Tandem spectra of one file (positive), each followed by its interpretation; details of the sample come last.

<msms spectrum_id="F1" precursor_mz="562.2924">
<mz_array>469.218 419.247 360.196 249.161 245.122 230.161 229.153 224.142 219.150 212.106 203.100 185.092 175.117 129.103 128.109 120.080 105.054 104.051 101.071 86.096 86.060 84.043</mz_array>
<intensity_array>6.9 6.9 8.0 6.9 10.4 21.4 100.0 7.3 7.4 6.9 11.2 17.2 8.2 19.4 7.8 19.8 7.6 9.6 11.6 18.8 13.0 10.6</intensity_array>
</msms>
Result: Likely formula C24H43N5O8S ([M+H]+, ion C24H44N5O8S+). This scan alone may not settle the call. (p = 0.90). tR 2.6 min.
Fragment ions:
  86.060 C4H8NO+
  86.096 C5H12N+
  101.071 C4H9N2O+
  105.054 C4H9O3+
  129.103 C6H13N2O+
  185.092 C8H13N2O3+
  219.150 C13H19N2O+
  230.161 C9H20N5O2+
  245.122 C12H21O3S+
  360.196 C16H30N3O4S+

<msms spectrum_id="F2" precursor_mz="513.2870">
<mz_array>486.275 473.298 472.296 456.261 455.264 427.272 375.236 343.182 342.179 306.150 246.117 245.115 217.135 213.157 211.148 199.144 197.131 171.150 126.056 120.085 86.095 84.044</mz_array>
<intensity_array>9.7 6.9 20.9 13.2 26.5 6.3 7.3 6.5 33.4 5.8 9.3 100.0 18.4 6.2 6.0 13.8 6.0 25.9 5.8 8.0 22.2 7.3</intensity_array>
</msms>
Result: By mass alone: 171.150 C9H19N2O+, 84.044 C4H6NO+. tR 2.9 min.

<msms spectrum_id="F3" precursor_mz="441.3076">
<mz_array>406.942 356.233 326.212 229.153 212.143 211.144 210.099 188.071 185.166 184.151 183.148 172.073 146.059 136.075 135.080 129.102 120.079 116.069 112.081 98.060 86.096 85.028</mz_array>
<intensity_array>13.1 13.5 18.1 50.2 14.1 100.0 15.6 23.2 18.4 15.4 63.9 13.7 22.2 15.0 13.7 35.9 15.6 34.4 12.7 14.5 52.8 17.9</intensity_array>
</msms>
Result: Likely formula C22H40N4O5 ([M+H]+, ion C22H41N4O5+). This scan alone may not settle the call. (p = 0.82). tR 2.7 min.
Fragment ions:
  85.028 C4H5O2+
  86.096 C5H12N+
  98.060 C5H8NO+
  129.102 C6H13N2O+
  135.080 C9H11O+
  136.075 C6H8N4+•
  146.059 C7H6N4+•
  183.148 C10H19N2O+
  185.166 C10H21N2O+
  188.071 C11H10NO2+
  210.099 C10H14N2O3+•
  211.144 C11H19N2O2+
  212.143 C15H18N+
  326.212 C21H28NO2+
  356.233 C21H30N3O2+ loss of CH11NO3

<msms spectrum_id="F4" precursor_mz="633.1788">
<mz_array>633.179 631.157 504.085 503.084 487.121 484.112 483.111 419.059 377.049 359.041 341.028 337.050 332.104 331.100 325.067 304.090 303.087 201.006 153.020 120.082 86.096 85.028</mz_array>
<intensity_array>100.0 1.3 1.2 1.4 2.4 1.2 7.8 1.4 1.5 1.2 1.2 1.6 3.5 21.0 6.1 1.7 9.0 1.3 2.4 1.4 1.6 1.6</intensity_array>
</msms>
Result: [M+Na]+ of C28H34O15; probably Hesperidin, COc1ccc(C2CC(=O)c3c(O)cc(OC4OC(COC5OC(C)C(O)C(O)C5O)C(O)C(O)C4O)cc3O2)cc1O or a near isomer. Likely class: Flavonoids. (p = 0.88). tR 2.9 min.
Ranked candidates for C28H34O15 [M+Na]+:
  Hesperidin, COc1ccc(C2CC(=O)c3c(O)cc(OC4OC(COC5OC(C)C(O)C(O)C5O)C(O)C(O)C4O)cc3O2)cc1O 30%
  Neohesperidin, COc1ccc(C2CC(=O)c3c(O)cc(OC4OC(CO)C(O)C(O)C4OC4OC(C)C(O)C(O)C4O)cc3O2)cc1O 10%
  COc1cc(C2CC(=O)c3c(O)cc(OC4OC(CO)C(O)C(O)C4OC4OC(C)C(O)C(O)C4O)cc3O2)ccc1O 4%
  other 56%
Fragment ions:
  85.028 C4H5O2+
  303.087 C16H15O6+
  325.067 C16H14NaO6+
  331.100 C12H20NaO9+
  359.041 C17H11O9+
  487.121 C22H24NaO11+
  633.179 precursor

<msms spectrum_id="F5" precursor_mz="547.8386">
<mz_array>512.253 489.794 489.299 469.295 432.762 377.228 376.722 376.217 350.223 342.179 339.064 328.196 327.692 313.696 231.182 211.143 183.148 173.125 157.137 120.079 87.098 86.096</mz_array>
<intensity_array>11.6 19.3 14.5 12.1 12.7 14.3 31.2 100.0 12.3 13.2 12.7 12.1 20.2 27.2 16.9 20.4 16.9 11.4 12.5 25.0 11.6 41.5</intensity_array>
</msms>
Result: By mass alone: 86.096 C5H12N+. tR 3.0 min.

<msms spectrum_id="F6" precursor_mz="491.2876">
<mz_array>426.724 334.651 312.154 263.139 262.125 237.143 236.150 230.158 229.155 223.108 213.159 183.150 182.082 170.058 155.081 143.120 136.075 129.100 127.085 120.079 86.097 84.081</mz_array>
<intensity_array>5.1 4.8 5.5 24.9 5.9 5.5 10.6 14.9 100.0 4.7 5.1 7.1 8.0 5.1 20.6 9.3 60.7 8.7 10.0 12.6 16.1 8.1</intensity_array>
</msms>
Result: Tentative composition C25H39N4O6+. (p = 0.65). tR 2.6 min.
Ranked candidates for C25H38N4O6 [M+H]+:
  tyrosyl-l-valyl-l-prolyl-l-leucine, CC(C)CC(NC(=O)C1CCCN1C(=O)C(NC(=O)C(N)Cc1ccc(O)cc1)C(C)C)C(=O)O 34%
  other 66%
Fragment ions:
  84.081 C5H10N+
  86.097 C5H12N+
  136.075 C8H10NO+
  155.081 C7H11N2O2+
  183.150 C10H19N2O+
  213.159 C11H21N2O2+
  223.108 C11H15N2O3+
  229.155 C11H21N2O3+
  236.150 C10H22NO5+
  263.139 C14H19N2O3+
  312.154 C14H22N3O5+

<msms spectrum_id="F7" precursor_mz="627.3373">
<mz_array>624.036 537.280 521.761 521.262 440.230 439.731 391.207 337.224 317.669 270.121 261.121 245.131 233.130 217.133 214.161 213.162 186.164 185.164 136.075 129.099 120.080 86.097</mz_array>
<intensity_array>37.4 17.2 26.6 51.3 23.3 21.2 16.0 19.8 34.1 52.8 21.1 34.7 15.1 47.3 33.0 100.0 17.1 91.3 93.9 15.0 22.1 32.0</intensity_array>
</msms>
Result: By mass alone: 120.080 C8H10N+, 86.097 C5H12N+. tR 2.7 min.

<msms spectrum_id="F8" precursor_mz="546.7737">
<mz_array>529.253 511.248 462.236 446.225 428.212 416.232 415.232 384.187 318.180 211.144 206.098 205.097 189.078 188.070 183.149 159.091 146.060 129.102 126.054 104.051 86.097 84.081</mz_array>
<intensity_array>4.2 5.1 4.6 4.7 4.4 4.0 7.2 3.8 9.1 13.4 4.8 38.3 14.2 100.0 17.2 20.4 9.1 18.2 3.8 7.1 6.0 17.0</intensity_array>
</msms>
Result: By mass alone: 159.091 C10H11N2+, 86.097 C5H12N+, 84.081 C5H10N+. tR 2.7 min.

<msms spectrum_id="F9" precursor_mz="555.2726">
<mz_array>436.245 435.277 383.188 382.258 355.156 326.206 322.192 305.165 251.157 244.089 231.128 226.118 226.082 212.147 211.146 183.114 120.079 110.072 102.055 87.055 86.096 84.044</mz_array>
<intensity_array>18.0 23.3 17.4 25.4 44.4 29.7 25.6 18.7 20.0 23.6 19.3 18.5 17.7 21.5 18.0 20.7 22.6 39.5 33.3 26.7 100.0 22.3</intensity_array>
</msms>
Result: By mass alone: 102.055 C4H8NO2+, 87.055 C3H7N2O+, 86.096 C5H12N+, 84.044 C4H6NO+. tR 2.6 min.

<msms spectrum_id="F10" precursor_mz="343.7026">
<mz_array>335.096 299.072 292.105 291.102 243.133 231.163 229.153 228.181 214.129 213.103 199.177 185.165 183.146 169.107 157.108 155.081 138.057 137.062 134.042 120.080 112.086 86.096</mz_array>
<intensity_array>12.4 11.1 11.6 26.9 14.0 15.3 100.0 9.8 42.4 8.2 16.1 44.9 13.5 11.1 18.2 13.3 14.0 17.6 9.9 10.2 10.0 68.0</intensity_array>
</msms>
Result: By mass alone: 120.080 C8H10N+, 112.086 C5H10N3+, 86.096 C5H12N+. tR 2.6 min.

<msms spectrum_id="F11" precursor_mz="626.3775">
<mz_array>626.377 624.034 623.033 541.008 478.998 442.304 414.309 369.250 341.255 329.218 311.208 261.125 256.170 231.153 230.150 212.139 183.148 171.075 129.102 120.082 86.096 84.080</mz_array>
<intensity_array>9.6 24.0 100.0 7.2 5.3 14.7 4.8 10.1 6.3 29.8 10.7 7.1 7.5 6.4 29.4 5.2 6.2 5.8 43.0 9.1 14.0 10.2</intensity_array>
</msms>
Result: By mass alone: 120.082 C8H10N+, 86.096 C5H12N+, 84.080 C5H10N+. tR 2.6 min.

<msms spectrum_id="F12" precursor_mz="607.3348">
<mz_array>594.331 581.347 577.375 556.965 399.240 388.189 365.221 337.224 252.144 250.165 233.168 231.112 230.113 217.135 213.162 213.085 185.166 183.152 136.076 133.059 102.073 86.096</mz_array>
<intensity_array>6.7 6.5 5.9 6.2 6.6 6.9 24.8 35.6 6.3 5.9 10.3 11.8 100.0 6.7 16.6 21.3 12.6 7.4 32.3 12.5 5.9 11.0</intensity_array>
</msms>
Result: By mass alone: 136.076 C8H10NO+, 86.096 C5H12N+. tR 3.1 min.

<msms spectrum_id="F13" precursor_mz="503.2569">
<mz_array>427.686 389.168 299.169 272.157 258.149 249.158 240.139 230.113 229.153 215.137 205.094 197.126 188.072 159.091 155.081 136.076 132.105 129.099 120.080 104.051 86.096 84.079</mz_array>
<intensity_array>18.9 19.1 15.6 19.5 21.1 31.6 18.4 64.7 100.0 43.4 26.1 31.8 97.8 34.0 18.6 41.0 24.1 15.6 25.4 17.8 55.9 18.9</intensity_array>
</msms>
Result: By mass alone: 159.091 C10H11N2+, 120.080 C8H10N+, 86.096 C5H12N+. tR 2.7 min.

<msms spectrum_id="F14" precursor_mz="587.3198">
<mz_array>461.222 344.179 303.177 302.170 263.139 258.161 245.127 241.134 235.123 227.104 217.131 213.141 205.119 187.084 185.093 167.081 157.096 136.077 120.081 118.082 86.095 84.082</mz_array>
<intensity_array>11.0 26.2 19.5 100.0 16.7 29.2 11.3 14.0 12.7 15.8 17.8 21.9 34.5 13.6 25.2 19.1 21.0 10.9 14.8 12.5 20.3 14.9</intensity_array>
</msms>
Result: Likely formula C29H42N6O7 ([M+H]+, ion C29H43N6O7+). Likely class: Polypeptides. This scan alone may not settle the call. (p = 0.86). tR 2.7 min.
Fragment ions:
  120.081 C8H10N+
  167.081 C8H11N2O2+
  185.093 C8H13N2O3+
  227.104 C11H11N6+
  235.123 C16H15N2+
  241.134 C15H17N2O+
  258.161 C15H20N3O+
  263.139 C14H19N2O3+
  302.170 C13H24N3O5+
  303.177 C11H23N6O4+
  344.179 C13H24N6O5+•

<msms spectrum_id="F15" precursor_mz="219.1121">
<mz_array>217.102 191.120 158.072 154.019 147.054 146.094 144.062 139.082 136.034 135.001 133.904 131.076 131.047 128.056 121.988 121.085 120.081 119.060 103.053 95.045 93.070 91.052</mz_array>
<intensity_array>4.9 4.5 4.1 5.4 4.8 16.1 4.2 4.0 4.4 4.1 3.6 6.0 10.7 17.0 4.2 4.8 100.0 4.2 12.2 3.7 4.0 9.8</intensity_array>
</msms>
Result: Likely formula C12H14N2O2 ([M+H]+, ion C12H15N2O2+). Likely class: Carboxylic acids and derivatives. This scan alone may not settle the call. (p = 0.92). tR 2.6 min.
Ranked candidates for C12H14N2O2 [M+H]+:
  Cyclo(L-Phe-Ala), CC1NC(=O)C(Cc2ccccc2)NC1=O 47%
  other 53%
Fragment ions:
  93.070 C7H9+
  103.053 C8H7+
  119.060 C7H7N2+
  120.081 C8H10N+ loss of C4H5NO2
  147.054 C8H7N2O+ loss of C4H8O

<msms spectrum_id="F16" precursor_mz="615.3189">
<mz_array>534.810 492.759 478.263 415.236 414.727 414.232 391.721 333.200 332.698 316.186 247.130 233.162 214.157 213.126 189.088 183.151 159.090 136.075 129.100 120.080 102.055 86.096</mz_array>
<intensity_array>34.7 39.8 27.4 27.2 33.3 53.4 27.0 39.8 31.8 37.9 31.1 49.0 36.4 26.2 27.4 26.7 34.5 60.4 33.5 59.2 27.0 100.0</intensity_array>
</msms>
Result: By mass alone: 120.080 C8H10N+, 102.055 C4H8NO2+, 86.096 C5H12N+. tR 2.7 min.

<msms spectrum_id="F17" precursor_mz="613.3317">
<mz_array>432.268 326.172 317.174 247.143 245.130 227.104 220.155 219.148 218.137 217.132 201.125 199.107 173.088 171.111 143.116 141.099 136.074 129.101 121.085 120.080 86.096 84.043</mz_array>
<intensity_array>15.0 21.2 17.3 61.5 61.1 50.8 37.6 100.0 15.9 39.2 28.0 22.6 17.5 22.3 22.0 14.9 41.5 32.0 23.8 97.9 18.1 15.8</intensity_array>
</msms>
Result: By mass alone: 120.080 C8H10N+, 86.096 C5H12N+, 84.043 C4H6NO+. tR 2.7 min.

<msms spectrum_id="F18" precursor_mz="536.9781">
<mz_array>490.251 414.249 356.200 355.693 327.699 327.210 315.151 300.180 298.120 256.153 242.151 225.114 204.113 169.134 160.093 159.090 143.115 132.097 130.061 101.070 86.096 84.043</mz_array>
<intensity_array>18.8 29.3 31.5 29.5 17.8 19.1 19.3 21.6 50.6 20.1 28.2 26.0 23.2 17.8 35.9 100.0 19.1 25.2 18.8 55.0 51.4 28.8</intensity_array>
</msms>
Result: By mass alone: 169.134 C9H17N2O+, 86.096 C5H12N+. tR 3.1 min.

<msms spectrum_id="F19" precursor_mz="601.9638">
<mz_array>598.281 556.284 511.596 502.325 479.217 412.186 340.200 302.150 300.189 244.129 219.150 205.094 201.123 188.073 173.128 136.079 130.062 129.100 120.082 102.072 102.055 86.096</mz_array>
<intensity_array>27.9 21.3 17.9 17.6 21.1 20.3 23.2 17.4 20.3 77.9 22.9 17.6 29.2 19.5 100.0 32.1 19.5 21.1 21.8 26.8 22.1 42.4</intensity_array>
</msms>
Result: By mass alone: 120.082 C8H10N+, 102.055 C4H8NO2+, 86.096 C5H12N+. tR 2.8 min.

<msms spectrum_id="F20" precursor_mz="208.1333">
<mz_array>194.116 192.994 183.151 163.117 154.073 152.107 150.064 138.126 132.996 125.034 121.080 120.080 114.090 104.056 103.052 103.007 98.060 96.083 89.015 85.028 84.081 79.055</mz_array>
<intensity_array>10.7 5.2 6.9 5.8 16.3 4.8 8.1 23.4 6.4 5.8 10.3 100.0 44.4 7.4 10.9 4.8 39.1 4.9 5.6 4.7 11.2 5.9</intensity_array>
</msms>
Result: The ion is C12H18NO2+. This scan alone may not settle the call. (p = 0.98). tR 2.7 min.
Fragment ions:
  79.055 C6H7+
  84.081 C5H10N+
  85.028 C4H5O2+
  98.060 C5H8NO+
  120.080 C8H10N+ loss of C4H8O2
  152.107 C9H14NO+ loss of C3H4O

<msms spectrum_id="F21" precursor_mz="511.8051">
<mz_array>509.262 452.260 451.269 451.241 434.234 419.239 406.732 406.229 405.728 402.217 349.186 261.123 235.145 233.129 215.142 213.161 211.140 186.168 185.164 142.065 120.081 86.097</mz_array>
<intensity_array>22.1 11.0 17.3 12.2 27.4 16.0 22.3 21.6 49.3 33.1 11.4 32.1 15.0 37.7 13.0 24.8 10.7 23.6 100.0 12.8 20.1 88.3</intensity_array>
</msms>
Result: By mass alone: 142.065 C10H8N+, 120.081 C8H10N+, 86.097 C5H12N+. tR 2.8 min.

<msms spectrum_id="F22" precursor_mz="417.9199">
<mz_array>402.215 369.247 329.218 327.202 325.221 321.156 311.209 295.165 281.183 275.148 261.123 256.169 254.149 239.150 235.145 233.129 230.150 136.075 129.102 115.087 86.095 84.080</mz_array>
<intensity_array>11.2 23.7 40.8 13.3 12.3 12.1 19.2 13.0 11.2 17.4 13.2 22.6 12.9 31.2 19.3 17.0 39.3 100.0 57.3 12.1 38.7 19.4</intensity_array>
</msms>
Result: By mass alone: 115.087 C5H11N2O+, 84.080 C5H10N+. tR 2.5 min.

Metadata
Organism or sample type: Cutibacterium acnes
MS platform: maXis
Study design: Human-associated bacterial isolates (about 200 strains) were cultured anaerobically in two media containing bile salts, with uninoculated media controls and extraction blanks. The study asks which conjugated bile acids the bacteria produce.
Sample metadata: strain: Propionibacterium acnes HL036PA3; method: polar C18 reverse phase, positive ESI, maXis Q-ToF; material: bacterial culture; extract: methanol; medium: fecal culture medium with bile salts; time: 72 h anaerobic incubation
Project: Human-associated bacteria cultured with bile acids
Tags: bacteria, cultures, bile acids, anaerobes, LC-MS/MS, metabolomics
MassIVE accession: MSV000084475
